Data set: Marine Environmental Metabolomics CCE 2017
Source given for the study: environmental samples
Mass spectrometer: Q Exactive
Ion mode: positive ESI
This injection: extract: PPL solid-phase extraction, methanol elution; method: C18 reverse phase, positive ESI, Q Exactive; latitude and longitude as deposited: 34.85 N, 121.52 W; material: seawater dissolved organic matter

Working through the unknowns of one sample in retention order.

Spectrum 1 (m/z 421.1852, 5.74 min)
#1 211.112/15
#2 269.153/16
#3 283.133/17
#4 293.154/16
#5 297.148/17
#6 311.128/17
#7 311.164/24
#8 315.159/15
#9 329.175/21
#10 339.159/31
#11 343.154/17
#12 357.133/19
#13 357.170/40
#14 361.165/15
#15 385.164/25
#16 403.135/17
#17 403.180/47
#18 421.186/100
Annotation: Not annotated.

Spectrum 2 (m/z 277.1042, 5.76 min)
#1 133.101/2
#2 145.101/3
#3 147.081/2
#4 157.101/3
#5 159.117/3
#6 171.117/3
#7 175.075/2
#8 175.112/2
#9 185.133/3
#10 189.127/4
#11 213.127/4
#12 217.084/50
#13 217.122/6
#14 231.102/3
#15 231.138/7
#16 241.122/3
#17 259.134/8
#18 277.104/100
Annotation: Not annotated.

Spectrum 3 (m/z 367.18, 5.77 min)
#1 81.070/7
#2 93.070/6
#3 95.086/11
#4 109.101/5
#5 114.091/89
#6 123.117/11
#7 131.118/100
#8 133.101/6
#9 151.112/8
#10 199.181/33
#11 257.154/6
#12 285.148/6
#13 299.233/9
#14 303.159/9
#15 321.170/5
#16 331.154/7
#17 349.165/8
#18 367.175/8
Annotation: Small ions: 151.112 C10H15O+, 131.118 C6H15N2O+, 123.117 C9H15+, 114.091 C6H12NO+, 109.101 C8H13+, 95.086 C7H11+, 93.070 C7H9+, 81.070 C6H9+.

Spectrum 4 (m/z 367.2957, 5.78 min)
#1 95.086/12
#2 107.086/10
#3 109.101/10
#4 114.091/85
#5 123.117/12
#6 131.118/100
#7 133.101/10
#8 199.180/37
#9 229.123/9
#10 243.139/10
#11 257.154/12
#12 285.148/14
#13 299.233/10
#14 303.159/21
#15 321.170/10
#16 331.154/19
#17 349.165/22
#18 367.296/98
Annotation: Small ions: 131.118 C6H15N2O+, 123.117 C9H15+, 114.091 C6H12NO+, 109.101 C8H13+, 107.086 C8H11+, 95.086 C7H11+.

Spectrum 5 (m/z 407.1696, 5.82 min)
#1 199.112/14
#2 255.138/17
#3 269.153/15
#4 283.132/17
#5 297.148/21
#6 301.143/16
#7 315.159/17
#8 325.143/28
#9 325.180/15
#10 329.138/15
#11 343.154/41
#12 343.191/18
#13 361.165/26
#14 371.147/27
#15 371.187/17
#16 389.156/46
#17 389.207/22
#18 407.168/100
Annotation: Unknown.

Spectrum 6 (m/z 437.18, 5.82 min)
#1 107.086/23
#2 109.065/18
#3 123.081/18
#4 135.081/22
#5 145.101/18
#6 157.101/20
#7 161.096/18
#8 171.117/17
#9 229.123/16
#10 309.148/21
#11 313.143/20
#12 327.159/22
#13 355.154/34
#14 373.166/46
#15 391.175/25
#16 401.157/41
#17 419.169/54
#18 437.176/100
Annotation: Small ions: 171.117 C13H15+, 135.081 C9H11O+, 123.081 C8H11O+, 109.065 C7H9O+, 107.086 C8H11+.

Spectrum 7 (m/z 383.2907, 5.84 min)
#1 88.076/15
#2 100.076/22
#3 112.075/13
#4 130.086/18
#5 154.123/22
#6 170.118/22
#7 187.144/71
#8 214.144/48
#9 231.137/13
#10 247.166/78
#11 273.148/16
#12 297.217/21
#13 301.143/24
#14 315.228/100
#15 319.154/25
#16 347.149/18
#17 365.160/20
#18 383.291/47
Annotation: Small ions: 170.118 C9H16NO2+, 154.123 C9H16NO+, 130.086 C6H12NO2+, 100.076 C5H10NO+, 88.076 C4H10NO+.

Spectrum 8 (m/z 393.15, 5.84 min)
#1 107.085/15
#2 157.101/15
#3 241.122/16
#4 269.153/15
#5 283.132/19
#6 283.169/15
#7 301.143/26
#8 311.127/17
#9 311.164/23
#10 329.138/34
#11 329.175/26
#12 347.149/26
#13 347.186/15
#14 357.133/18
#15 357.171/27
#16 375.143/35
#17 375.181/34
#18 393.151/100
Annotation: Likely calcium adduct ion: CaC15H31NO6S+. Estimated probability 0.64.

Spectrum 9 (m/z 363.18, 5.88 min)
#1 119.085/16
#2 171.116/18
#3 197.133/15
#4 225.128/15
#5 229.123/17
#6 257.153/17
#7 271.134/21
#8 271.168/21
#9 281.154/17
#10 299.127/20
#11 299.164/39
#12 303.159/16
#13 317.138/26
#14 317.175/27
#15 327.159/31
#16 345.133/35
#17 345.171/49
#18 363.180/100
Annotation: Small ions: 171.116 C13H15+, 119.085 C9H11+.

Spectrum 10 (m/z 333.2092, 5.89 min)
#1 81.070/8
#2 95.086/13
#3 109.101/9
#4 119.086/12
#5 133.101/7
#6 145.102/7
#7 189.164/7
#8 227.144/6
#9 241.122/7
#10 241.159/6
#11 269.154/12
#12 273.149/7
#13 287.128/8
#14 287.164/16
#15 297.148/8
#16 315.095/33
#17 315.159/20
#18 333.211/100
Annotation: Small ions: 119.086 C9H11+, 109.101 C8H13+, 95.086 C7H11+, 81.070 C6H9+.

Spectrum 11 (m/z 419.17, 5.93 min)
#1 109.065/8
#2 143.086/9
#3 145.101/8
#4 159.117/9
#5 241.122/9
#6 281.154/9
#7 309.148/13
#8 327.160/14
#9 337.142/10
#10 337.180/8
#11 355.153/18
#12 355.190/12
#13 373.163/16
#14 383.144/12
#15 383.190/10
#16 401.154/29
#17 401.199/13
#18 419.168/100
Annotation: Small ions: 159.117 C12H15+, 143.086 C11H11+, 109.065 C7H9O+.

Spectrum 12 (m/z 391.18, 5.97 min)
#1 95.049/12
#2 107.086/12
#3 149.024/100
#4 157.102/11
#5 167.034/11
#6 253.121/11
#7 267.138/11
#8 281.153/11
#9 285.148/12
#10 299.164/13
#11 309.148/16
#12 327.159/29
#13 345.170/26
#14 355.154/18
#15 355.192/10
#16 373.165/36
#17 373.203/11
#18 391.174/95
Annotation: Likely calcium adduct ion: CaC17H34NO4Cl+. Estimated probability 0.56.

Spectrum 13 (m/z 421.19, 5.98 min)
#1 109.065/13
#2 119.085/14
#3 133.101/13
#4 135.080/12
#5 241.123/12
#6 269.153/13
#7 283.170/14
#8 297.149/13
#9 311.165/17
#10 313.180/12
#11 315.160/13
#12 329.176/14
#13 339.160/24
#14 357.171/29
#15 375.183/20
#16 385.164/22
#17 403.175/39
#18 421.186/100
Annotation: Small ions: 119.085 C9H11+, 109.065 C7H9O+.

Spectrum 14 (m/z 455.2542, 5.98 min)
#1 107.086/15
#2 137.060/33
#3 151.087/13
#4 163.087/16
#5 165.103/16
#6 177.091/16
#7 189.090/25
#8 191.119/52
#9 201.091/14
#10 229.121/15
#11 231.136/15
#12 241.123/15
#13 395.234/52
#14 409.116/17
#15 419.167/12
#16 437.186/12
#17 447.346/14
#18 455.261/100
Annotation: Small ions: 165.103 C9H13N2O+, 151.087 C8H11N2O+, 107.086 C8H11+.

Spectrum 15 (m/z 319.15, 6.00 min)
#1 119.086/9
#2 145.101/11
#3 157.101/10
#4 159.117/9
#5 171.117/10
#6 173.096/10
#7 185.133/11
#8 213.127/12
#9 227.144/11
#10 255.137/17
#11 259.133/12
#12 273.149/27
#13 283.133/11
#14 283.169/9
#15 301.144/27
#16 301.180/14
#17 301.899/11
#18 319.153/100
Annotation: Small ions: 159.117 C12H15+, 119.086 C9H11+.

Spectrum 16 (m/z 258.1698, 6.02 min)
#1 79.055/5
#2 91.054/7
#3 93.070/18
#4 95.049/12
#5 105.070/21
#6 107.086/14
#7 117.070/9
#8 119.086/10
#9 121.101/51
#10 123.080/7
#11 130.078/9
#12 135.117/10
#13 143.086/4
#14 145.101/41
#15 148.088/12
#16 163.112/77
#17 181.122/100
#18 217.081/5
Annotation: Small ions: 135.117 C10H15+, 123.080 C8H11O+, 107.086 C8H11+, 95.049 C6H7O+, 93.070 C7H9+, 79.055 C6H7+.

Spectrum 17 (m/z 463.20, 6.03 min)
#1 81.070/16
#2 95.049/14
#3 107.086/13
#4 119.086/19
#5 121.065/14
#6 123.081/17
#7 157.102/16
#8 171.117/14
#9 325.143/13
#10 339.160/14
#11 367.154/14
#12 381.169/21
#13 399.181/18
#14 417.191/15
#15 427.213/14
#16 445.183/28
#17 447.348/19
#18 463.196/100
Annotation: Small ions: 171.117 C13H15+, 123.081 C8H11O+, 121.065 C8H9O+, 119.086 C9H11+, 107.086 C8H11+, 95.049 C6H7O+, 81.070 C6H9+.

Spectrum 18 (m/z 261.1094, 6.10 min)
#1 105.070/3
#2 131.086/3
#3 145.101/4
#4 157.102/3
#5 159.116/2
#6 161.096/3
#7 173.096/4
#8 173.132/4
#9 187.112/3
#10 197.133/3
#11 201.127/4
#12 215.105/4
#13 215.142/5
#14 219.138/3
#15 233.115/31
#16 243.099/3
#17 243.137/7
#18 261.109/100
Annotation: Small ions: 159.116 C12H15+, 131.086 C10H11+, 105.070 C8H9+.

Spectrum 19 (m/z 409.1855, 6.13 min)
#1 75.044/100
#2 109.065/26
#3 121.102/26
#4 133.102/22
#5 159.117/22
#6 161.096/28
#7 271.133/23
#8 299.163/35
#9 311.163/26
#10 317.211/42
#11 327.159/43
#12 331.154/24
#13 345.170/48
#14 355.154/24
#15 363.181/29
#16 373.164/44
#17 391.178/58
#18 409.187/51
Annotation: Small ions: 159.117 C12H15+, 109.065 C7H9O+, 75.044 C3H7O2+.

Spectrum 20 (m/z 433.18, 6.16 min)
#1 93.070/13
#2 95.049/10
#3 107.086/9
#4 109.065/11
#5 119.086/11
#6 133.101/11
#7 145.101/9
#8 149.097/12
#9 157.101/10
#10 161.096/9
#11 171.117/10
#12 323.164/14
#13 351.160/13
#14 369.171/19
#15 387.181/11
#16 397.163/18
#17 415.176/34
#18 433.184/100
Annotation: Small ions: 171.117 C13H15+, 149.097 C10H13O+, 119.086 C9H11+, 109.065 C7H9O+, 107.086 C8H11+, 95.049 C6H7O+, 93.070 C7H9+.

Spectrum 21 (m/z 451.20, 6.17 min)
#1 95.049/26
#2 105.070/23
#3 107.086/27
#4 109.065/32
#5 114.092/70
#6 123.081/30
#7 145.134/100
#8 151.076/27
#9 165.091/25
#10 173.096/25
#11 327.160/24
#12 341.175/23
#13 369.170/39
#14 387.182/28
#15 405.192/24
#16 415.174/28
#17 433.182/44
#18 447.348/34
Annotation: Small ions: 151.076 C9H11O2+, 145.134 C7H17N2O+, 123.081 C8H11O+, 114.092 C6H12NO+, 109.065 C7H9O+, 107.086 C8H11+, 105.070 C8H9+, 95.049 C6H7O+.

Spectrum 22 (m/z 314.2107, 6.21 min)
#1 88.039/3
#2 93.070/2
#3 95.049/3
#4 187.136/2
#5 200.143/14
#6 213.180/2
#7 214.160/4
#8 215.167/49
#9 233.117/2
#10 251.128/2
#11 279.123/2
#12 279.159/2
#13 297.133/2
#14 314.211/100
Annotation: Small ions: 95.049 C6H7O+, 88.039 C3H6NO2+.

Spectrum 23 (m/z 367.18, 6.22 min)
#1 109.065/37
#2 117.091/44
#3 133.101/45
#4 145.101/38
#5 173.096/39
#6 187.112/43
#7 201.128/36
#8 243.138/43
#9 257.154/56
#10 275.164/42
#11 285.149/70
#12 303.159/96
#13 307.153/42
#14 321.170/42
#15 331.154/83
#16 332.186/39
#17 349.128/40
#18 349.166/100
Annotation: Likely calcium adduct ion: CaC18H31O5+. Estimated probability 0.54.

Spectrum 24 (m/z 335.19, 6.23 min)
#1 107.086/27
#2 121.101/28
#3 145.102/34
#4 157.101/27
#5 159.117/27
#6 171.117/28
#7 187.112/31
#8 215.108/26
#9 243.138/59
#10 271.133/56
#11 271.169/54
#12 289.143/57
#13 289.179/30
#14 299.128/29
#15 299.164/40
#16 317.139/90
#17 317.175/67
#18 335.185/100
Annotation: Likely calcium adduct ion: CaC18H31O3+. Estimated probability 0.65.

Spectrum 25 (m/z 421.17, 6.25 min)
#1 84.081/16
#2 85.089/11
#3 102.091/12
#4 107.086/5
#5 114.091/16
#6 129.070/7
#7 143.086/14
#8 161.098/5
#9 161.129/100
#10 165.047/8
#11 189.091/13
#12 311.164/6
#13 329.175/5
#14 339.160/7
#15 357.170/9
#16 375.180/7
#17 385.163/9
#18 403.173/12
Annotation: Small ions: 161.129 C7H17N2O2+, 143.086 C11H11+, 129.070 C10H9+, 114.091 C6H12NO+, 107.086 C8H11+, 102.091 C5H12NO+, 84.081 C5H10N+.
